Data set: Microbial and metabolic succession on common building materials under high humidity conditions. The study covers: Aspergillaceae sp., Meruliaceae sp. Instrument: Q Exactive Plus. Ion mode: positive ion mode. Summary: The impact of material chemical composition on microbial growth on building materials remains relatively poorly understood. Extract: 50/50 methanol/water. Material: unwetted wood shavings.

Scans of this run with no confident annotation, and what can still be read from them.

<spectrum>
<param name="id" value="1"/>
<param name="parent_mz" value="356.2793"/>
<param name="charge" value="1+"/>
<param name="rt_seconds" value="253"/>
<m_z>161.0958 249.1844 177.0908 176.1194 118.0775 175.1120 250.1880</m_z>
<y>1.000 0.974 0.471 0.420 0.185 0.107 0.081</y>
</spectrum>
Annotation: Tentatively 1,4-bis(2-tert-butylperoxypropan-2-yl)benzene, CC(C)(C)OOC(C)(C)c1ccc(C(C)(C)OOC(C)(C)C)cc1 (C20H34O4, [M+NH4]+).
Peak formulas, by exact mass: 118.0775: C9H10+•; 161.0958: C11H13O+; 175.1120: C12H15O+; 176.1194: C12H16O+•; 177.0908: C11H13O2+
Structure candidates for C20H34O4 [M+NH4]+, most likely first: 1,4-bis(2-tert-butylperoxypropan-2-yl)benzene, CC(C)(C)OOC(C)(C)c1ccc(C(C)(C)OOC(C)(C)C)cc1 57%; other 43%

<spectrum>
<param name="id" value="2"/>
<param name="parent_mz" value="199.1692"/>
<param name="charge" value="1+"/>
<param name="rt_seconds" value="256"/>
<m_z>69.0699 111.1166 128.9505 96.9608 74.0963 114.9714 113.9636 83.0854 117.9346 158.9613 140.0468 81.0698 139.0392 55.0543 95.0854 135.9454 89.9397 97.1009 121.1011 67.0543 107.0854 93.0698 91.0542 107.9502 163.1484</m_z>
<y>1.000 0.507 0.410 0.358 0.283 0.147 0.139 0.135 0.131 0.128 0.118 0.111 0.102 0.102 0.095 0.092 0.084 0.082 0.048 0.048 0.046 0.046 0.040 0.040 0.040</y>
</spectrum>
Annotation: Likely formula C12H22O2 ([M+H]+, ion C12H23O2+).
Peak formulas, by exact mass: 55.0543: C4H7+; 67.0543: C5H7+; 69.0699: C5H9+; 81.0698: C6H9+; 83.0854: C6H11+; 91.0542: C7H7+; 93.0698: C7H9+; 95.0854: C7H11+; 97.1009: C7H13+; 107.0854: C8H11+ (C4H12O2 lost); 111.1166: C8H15+ (C4H8O2 lost); 121.1011: C9H13+ (C3H10O2 lost); 163.1484: C12H19+ (2 H2O lost)

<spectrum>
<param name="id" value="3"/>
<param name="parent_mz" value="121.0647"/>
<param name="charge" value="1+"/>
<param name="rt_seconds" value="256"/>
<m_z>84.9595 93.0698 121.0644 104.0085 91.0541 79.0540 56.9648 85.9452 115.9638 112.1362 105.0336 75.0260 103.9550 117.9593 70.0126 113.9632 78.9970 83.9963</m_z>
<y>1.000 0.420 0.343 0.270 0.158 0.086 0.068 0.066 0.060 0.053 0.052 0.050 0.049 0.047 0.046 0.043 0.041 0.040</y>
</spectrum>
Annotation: Ion formula probably C8H9O+. May be an in-source fragment. Much of the strong signal is not assigned to this ion.

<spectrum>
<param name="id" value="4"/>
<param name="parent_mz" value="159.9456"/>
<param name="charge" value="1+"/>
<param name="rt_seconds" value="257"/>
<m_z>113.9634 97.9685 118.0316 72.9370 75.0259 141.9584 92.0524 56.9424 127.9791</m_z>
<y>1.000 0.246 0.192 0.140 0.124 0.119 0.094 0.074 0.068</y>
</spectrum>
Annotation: Reads as inorganic or metal-containing ion.

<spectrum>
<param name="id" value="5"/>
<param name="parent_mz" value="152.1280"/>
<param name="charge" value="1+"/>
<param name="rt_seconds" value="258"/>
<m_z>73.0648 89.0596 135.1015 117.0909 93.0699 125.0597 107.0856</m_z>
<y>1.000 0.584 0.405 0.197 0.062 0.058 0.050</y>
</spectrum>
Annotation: Tentatively 2-(2-Ethoxyethoxy)ethanol, CCOCCOCCO (C6H14O3, [M+NH4]+). Class: Organooxygen compounds.
Peak formulas, by exact mass: 73.0648: C4H9O+ (C2H9NO2 lost); 89.0596: C4H9O2+ (C2H9NO lost); 117.0909: C6H13O2+ (H2O + NH3 lost); 135.1015: C6H15O3+ (NH3 lost)
Structure candidates for C6H14O3 [M+NH4]+, most likely first: 2-(2-Ethoxyethoxy)ethanol, CCOCCOCCO 54%; other 46%

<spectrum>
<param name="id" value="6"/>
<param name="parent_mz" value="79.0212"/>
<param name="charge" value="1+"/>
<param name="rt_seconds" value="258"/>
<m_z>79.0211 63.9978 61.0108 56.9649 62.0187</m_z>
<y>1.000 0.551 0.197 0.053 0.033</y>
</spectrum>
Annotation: Likely Dimethyl sulfoxide, C[S+](C)[O-] or a close isomer (C2H6OS, [M+H]+).
Peak formulas, by exact mass: 61.0108: C2H5S+ (H2O lost); 79.0211: C2H7OS+ precursor
Structure candidates for C2H6OS [M+H]+, most likely first: Dimethyl sulfoxide, C[S+](C)[O-] 39%; other 61%

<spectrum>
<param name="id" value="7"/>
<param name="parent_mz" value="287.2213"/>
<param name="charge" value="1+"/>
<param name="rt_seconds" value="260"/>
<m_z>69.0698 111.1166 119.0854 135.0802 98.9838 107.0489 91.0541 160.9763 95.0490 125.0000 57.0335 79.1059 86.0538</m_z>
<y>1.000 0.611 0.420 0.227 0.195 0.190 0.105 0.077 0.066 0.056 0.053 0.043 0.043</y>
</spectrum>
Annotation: [M+H]+ of C16H30O4, probably 2,2,4-Trimethyl-1,3-pentadienol diisobutyrate, CC(C)C(=O)OCC(C)(C)C(OC(=O)C(C)C)C(C)C.
Peak formulas, by exact mass: 57.0335: C3H5O+; 69.0698: C5H9+; 91.0541: C7H7+; 95.0490: C6H7O+; 107.0489: C7H7O+; 111.1166: C8H15+; 119.0854: C9H11+; 135.0802: C9H11O+
Structure candidates for C16H30O4 [M+H]+, most likely first: 2,2,4-Trimethyl-1,3-pentadienol diisobutyrate, CC(C)C(=O)OCC(C)(C)C(OC(=O)C(C)C)C(C)C 79%; other 21%

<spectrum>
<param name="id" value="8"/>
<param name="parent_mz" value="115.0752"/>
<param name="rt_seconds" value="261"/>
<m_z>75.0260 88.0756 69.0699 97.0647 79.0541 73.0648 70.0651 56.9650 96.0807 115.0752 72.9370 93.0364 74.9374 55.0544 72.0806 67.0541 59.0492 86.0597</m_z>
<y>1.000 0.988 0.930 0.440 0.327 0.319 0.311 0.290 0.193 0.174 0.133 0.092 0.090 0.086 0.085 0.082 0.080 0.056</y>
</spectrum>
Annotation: Precursor loses H2O to 97.0647, 2 H2O to 79.0541, C2H2O to 73.0648, CH2O2 to 69.0699. Small ions: 97.0647 C6H9O+, 86.0597 C4H8NO+, 73.0648 C4H9O+, 70.0651 C4H8N+, 69.0699 C5H9+, 67.0541 C5H7+, 59.0492 C3H7O+, 55.0544 C4H7+. Commonly read as 70.0651 (proline immonium), though other structures fit.

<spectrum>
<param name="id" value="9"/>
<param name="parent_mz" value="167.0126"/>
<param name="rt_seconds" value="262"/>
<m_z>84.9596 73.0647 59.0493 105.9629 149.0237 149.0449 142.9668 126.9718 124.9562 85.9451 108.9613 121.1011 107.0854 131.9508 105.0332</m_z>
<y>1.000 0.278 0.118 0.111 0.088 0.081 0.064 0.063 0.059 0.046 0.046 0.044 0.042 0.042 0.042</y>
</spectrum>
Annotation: Small ions: 59.0493 C3H7O+.

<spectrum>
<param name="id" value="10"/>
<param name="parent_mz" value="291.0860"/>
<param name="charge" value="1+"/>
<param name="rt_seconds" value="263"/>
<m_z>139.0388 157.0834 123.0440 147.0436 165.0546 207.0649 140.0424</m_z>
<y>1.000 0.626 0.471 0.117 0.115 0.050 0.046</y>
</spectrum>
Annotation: [M+H]+ of C15H14O6, probably epicatechin, Oc1cc(O)c2c(c1)OC(c1ccc(O)c(O)c1)C(O)C2. Class: Flavonoids.
Peak formulas, by exact mass: 123.0440: C7H7O2+; 139.0388: C7H7O3+; 147.0436: C9H7O2+; 165.0546: C9H9O3+; 207.0649: C11H11O4+ (C4H4O2 lost)
Structure candidates for C15H14O6 [M+H]+, most likely first: epicatechin, Oc1cc(O)c2c(c1)OC(c1ccc(O)c(O)c1)C(O)C2 80%; other 20%

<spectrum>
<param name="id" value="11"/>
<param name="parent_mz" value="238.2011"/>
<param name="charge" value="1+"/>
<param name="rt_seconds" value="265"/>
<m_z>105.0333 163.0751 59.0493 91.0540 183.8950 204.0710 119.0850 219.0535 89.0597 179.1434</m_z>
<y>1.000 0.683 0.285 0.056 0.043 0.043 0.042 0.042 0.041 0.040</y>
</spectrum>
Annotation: Not annotated.

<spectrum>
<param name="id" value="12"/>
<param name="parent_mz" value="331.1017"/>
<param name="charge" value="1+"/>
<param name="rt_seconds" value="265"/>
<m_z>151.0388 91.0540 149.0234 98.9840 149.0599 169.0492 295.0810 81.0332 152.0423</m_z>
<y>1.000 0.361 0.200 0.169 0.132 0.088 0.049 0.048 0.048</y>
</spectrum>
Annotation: Ion formula probably C14H19O9+.
Peak formulas, by exact mass: 81.0332: C5H5O+; 91.0540: C7H7+; 149.0234: C8H5O3+; 149.0599: C9H9O2+; 151.0388: C8H7O3+; 169.0492: C8H9O4+; 295.0810: C14H15O7+ (2 H2O lost)

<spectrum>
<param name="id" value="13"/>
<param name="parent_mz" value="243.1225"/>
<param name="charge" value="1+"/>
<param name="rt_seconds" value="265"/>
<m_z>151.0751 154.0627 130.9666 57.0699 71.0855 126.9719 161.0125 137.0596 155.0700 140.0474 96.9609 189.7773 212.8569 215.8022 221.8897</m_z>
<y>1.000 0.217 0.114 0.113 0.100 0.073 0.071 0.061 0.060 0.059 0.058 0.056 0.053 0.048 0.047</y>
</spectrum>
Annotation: Formula candidates: C12H19O5+ 0.55. Top candidate: [M+H]+ of C12H18O5. Assuming C12H19O5+: assigned ions: 155.0700 C8H11O3+, 151.0751 C9H11O2+, 137.0596 C8H9O2+, 71.0855 C5H11+, 57.0699 C4H9+.

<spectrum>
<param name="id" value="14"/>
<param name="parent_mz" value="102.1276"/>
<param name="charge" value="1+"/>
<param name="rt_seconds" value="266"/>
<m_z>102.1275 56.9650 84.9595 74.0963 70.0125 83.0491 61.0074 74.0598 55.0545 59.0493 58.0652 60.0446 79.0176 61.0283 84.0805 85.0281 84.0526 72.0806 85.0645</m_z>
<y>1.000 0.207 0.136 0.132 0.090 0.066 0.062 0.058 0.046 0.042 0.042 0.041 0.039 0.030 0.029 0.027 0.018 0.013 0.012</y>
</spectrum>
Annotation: Composition C6H16N+; not identified further.

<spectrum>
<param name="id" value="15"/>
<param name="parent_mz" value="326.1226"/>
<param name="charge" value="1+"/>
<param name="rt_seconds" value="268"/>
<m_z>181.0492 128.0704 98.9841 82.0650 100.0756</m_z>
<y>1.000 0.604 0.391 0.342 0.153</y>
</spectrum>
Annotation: Ion formula probably C15H20NO7+.
Peak formulas, by exact mass: 82.0650: C5H8N+; 100.0756: C5H10NO+; 128.0704: C6H10NO2+; 181.0492: C9H9O4+

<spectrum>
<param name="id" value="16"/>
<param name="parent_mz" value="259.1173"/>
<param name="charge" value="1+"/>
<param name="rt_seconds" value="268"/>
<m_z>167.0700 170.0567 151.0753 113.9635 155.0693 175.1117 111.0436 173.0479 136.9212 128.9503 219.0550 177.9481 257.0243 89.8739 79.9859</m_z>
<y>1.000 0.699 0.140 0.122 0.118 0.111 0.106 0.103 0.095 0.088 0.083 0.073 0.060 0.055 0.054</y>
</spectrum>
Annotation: Likely formula C12H18O6 ([M+H]+, ion C12H19O6+).
Peak formulas, by exact mass: 111.0436: C6H7O2+; 151.0753: C9H11O2+; 155.0693: C8H11O3+; 167.0700: C9H11O3+ (C3H8O3 lost); 170.0567: C8H10O4+•
Structure candidates for C12H18O6 [M+H]+, most likely first: 3-[4-(hydroxymethyl)-2,6-dimethoxyphenoxy]propane-1,2-diol, COc1cc(CO)cc(OC)c1OCC(O)CO 10%; other 90%

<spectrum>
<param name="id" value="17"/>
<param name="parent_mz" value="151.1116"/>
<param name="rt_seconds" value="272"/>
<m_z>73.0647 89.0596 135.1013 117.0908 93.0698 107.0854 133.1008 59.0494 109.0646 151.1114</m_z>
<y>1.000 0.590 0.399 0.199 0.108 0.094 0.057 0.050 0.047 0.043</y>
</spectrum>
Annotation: Composition C10H15O+; not identified further. Much of the strong signal is not assigned to this ion.

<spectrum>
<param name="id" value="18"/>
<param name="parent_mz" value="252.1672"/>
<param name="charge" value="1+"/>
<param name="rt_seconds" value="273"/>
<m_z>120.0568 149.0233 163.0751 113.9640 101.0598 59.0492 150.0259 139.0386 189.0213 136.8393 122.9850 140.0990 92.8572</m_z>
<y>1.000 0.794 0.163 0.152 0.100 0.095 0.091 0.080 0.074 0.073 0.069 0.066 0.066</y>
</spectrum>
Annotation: Small ions: 101.0598 C5H9O2+, 59.0492 C3H7O+.

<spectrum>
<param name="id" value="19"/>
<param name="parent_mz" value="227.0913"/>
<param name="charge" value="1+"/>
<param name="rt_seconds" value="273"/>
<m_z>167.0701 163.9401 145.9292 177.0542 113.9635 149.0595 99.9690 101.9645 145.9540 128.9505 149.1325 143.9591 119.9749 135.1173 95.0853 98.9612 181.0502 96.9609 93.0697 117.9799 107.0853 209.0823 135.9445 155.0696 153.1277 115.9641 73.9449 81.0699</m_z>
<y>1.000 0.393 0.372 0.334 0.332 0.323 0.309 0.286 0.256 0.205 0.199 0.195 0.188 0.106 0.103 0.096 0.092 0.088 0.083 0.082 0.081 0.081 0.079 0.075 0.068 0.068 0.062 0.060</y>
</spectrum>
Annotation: Likely formula C11H14O5 ([M+H]+, ion C11H15O5+). Much of the strong signal is not assigned to this ion.
